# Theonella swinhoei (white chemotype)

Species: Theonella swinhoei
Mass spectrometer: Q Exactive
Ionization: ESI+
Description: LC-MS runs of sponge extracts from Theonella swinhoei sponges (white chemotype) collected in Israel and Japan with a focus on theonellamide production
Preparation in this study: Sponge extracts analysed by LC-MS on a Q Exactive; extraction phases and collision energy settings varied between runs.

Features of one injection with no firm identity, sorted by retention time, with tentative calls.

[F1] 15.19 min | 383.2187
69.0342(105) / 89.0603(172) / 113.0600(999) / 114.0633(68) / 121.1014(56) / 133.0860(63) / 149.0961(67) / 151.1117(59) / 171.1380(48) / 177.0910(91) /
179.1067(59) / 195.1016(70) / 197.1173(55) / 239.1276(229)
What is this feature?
By mass alone: 121.1014 C9H13+, 113.0600 C6H9O2+, 89.0603 C4H9O2+, 69.0342 C4H5O+. Commonly read as 89.0603 (polyethylene glycol unit), though other structures fit.

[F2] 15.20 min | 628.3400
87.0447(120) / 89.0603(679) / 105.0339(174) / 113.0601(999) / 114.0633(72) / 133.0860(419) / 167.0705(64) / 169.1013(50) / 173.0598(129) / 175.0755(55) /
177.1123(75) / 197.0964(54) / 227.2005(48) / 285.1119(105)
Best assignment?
By mass alone: 169.1013 C13H13+, 113.0601 C6H9O2+, 89.0603 C4H9O2+, 87.0447 C4H7O2+. Commonly read as 89.0603 (polyethylene glycol unit), though other structures fit.

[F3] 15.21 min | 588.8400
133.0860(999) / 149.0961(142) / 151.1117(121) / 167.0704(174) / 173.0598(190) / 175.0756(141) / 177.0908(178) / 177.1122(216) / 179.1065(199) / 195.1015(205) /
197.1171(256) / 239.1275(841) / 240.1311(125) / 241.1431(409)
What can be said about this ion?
No confident match or formula.

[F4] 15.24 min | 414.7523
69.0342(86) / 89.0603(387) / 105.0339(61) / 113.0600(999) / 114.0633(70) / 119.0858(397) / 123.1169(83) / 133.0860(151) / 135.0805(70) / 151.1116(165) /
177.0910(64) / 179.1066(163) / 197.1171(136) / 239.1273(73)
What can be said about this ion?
By mass alone: 123.1169 C9H15+, 119.0858 C9H11+, 113.0600 C6H9O2+, 89.0603 C4H9O2+, 69.0342 C4H5O+. Commonly read as 89.0603 (polyethylene glycol unit), though other structures fit.

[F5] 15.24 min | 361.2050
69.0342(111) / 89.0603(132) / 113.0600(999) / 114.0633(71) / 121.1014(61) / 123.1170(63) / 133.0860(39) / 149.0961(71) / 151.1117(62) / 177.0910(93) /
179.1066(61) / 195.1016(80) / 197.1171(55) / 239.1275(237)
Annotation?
By mass alone: 123.1170 C9H15+, 121.1014 C9H13+, 113.0600 C6H9O2+, 89.0603 C4H9O2+, 69.0342 C4H5O+.

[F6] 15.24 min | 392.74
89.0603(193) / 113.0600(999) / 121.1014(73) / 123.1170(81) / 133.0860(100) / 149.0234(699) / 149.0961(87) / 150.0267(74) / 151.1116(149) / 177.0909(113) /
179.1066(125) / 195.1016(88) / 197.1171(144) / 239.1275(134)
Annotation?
By mass alone: 123.1170 C9H15+, 121.1014 C9H13+, 113.0600 C6H9O2+, 89.0603 C4H9O2+. Commonly read as 89.0603 (polyethylene glycol unit), though other structures fit.

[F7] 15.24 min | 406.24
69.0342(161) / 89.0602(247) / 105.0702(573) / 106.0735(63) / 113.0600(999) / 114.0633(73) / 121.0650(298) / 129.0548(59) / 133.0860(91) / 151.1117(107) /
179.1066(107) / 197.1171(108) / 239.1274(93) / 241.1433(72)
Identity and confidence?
By mass alone: 113.0600 C6H9O2+, 105.0702 C8H9+, 89.0602 C4H9O2+, 69.0342 C4H5O+. Commonly read as 89.0602 (polyethylene glycol unit), though other structures fit.

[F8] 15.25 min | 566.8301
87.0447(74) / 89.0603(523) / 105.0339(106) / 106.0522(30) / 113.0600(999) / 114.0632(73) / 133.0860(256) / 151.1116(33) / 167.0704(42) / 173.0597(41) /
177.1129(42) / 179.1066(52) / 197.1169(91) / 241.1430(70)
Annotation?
By mass alone: 113.0600 C6H9O2+, 89.0603 C4H9O2+, 87.0447 C4H7O2+. Commonly read as 89.0603 (polyethylene glycol unit), though other structures fit.

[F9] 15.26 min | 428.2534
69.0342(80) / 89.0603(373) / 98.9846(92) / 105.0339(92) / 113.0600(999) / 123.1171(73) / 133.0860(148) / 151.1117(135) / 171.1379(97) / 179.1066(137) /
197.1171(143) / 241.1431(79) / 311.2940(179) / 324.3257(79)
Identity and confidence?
By mass alone: 123.1171 C9H15+, 113.0600 C6H9O2+, 89.0603 C4H9O2+, 69.0342 C4H5O+. Commonly read as 89.0603 (polyethylene glycol unit), though other structures fit.

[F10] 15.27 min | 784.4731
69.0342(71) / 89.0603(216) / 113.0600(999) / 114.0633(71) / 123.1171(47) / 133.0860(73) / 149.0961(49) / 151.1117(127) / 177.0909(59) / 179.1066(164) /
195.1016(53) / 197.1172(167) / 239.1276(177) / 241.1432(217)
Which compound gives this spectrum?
By mass alone: 113.0600 C6H9O2+, 89.0603 C4H9O2+, 69.0342 C4H5O+. Commonly read as 89.0603 (polyethylene glycol unit), though other structures fit.

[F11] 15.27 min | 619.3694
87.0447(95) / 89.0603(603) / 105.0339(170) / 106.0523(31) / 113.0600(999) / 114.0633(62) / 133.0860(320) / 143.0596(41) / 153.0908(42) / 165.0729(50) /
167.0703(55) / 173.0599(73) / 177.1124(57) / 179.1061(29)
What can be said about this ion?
By mass alone: 113.0600 C6H9O2+, 89.0603 C4H9O2+, 87.0447 C4H7O2+. Commonly read as 89.0603 (polyethylene glycol unit), though other structures fit.

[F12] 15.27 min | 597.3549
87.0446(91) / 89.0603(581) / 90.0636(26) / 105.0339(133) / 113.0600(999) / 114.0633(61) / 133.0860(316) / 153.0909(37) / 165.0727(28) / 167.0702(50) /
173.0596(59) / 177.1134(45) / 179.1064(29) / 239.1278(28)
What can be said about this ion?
By mass alone: 113.0600 C6H9O2+, 89.0603 C4H9O2+, 87.0446 C4H7O2+. Commonly read as 89.0603 (polyethylene glycol unit), though other structures fit.

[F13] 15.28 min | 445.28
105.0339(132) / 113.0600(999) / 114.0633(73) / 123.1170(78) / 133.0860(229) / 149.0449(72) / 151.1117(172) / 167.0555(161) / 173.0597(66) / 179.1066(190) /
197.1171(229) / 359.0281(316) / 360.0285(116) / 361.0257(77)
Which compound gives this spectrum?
By mass alone: 123.1170 C9H15+, 113.0600 C6H9O2+.

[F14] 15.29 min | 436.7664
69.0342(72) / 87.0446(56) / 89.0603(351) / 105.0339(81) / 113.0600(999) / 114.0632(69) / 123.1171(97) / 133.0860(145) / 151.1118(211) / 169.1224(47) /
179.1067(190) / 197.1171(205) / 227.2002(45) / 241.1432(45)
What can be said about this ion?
By mass alone: 123.1171 C9H15+, 113.0600 C6H9O2+, 89.0603 C4H9O2+, 87.0446 C4H7O2+, 69.0342 C4H5O+. Commonly read as 89.0603 (polyethylene glycol unit), though other structures fit.

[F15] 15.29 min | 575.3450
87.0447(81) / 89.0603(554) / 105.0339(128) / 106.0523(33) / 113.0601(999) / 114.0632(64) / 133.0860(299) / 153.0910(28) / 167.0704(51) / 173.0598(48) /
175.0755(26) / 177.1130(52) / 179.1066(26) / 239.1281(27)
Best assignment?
By mass alone: 113.0601 C6H9O2+, 89.0603 C4H9O2+, 87.0447 C4H7O2+. Commonly read as 89.0603 (polyethylene glycol unit), though other structures fit.

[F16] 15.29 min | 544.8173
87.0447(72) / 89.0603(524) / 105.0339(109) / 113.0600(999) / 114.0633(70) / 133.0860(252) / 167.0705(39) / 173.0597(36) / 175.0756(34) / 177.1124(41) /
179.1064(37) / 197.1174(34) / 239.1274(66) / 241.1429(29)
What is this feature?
By mass alone: 113.0600 C6H9O2+, 89.0603 C4H9O2+, 87.0447 C4H7O2+. Commonly read as 89.0603 (polyethylene glycol unit), though other structures fit.

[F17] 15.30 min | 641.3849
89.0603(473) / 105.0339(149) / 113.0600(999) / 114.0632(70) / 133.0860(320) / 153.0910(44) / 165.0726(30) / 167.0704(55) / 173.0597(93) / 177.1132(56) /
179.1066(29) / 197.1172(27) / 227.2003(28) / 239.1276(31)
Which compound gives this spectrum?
By mass alone: 113.0600 C6H9O2+, 89.0603 C4H9O2+. Commonly read as 89.0603 (polyethylene glycol unit), though other structures fit.

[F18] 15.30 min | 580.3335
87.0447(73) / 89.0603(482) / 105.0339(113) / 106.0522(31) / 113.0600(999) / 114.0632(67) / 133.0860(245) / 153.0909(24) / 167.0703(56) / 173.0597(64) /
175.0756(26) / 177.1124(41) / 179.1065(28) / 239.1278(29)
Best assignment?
By mass alone: 113.0600 C6H9O2+, 89.0603 C4H9O2+, 87.0447 C4H7O2+. Commonly read as 89.0603 (polyethylene glycol unit), though other structures fit.

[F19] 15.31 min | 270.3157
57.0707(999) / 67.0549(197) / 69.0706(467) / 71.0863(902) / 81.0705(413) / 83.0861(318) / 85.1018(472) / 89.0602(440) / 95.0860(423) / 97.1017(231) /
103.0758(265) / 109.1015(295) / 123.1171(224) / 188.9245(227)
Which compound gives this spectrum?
By mass alone: 85.1018 C6H13+, 71.0863 C5H11+, 69.0706 C5H9+, 67.0549 C5H7+, 57.0707 C4H9+.

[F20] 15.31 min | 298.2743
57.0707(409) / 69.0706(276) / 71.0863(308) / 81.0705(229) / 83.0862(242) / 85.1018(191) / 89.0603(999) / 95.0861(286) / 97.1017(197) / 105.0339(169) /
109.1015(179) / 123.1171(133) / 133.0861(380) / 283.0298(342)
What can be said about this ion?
By mass alone: 123.1171 C9H15+, 109.1015 C8H13+, 97.1017 C7H13+, 95.0861 C7H11+, 89.0603 C4H9O2+, 85.1018 C6H13+, 83.0862 C6H11+, 81.0705 C6H9+, 71.0863 C5H11+, 69.0706 C5H9+, 57.0707 C4H9+. Commonly read as 89.0603 (polyethylene glycol unit), though other structures fit.

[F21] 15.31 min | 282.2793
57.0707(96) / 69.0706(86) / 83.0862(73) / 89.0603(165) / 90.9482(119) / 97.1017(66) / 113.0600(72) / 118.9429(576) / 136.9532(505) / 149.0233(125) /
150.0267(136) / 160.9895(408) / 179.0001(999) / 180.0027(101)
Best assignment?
By mass alone: 97.1017 C7H13+, 83.0862 C6H11+, 69.0706 C5H9+, 57.0707 C4H9+.

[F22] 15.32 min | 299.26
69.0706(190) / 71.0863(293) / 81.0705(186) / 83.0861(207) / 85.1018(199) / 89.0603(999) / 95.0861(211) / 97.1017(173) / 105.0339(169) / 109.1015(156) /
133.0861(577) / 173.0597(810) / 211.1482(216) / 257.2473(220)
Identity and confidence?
By mass alone: 109.1015 C8H13+, 97.1017 C7H13+, 95.0861 C7H11+, 89.0603 C4H9O2+, 85.1018 C6H13+, 83.0861 C6H11+, 81.0705 C6H9+, 71.0863 C5H11+, 69.0706 C5H9+. Commonly read as 89.0603 (polyethylene glycol unit), though other structures fit.

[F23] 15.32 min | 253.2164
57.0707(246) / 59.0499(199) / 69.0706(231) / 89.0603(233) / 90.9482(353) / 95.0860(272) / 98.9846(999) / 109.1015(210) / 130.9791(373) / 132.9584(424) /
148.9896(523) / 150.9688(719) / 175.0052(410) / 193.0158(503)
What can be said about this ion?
By mass alone: 109.1015 C8H13+, 95.0860 C7H11+, 89.0603 C4H9O2+, 69.0706 C5H9+, 59.0499 C3H7O+, 57.0707 C4H9+. Commonly read as 89.0603 (polyethylene glycol unit), though other structures fit.

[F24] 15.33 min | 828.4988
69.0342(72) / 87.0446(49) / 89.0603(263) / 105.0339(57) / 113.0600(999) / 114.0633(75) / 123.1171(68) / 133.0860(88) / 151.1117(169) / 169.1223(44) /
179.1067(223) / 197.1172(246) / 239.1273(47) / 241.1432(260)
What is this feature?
By mass alone: 123.1171 C9H15+, 113.0600 C6H9O2+, 89.0603 C4H9O2+, 69.0342 C4H5O+. Commonly read as 89.0603 (polyethylene glycol unit), though other structures fit.

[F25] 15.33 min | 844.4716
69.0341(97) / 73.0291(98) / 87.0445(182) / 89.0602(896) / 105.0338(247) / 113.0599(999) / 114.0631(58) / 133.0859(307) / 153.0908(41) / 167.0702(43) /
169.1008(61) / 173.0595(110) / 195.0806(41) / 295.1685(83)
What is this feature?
By mass alone: 89.0602 C4H9O2+, 87.0445 C4H7O2+, 73.0291 C3H5O2+, 69.0341 C4H5O+. Commonly read as 89.0602 (polyethylene glycol unit), though other structures fit.

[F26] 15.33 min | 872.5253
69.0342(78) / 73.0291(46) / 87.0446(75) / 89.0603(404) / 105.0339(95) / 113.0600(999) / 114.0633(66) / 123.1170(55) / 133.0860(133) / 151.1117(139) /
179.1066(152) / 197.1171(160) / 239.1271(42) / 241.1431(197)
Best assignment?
By mass alone: 123.1170 C9H15+, 113.0600 C6H9O2+, 89.0603 C4H9O2+, 87.0446 C4H7O2+, 69.0342 C4H5O+. Commonly read as 89.0603 (polyethylene glycol unit), though other structures fit.

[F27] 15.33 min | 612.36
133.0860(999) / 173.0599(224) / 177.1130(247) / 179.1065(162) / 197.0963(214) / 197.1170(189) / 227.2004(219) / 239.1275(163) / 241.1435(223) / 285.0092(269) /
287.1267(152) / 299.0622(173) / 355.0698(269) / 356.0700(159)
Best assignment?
Unassigned.

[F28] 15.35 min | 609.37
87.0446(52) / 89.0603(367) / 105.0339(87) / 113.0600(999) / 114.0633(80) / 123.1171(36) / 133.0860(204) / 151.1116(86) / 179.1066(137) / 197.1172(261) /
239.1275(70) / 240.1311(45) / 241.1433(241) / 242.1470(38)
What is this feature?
By mass alone: 113.0600 C6H9O2+, 89.0603 C4H9O2+, 87.0446 C4H7O2+. Commonly read as 89.0603 (polyethylene glycol unit), though other structures fit.

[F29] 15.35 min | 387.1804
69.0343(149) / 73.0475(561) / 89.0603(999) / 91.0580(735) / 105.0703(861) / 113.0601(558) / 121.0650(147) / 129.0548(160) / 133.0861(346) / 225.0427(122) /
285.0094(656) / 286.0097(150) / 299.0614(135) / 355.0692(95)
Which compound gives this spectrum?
By mass alone: 113.0601 C6H9O2+, 105.0703 C8H9+, 89.0603 C4H9O2+, 69.0343 C4H5O+. Commonly read as 89.0603 (polyethylene glycol unit), though other structures fit.
